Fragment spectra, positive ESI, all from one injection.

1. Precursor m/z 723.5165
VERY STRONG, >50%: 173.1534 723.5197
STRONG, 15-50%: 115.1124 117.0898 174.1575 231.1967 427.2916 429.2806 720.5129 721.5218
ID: Small ions: 115.1124 C7H15O+. Observed at 9.0 min.

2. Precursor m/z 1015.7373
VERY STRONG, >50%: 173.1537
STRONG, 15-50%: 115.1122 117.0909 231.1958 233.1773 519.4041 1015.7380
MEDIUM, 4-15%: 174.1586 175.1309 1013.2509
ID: Small ions: 115.1122 C7H15O+. Observed at 9.1 min.

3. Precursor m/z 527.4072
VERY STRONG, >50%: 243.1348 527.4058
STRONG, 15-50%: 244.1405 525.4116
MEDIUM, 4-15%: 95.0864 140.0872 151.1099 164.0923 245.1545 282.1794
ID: Small ions: 95.0864 C7H11+. Observed at 9.1 min.

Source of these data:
Species: Homo sapiens
Mass spectrometer: maXis
Sample metadata: method: reverse phase C18, ESI positive, maXis Impact HD; material: hand skin swab; clinical group: transplant recipients, chronic illness; time: lab visit; extract: methanol 100%; treatment: immunosuppressant therapy after organ transplant; side: Right
Title: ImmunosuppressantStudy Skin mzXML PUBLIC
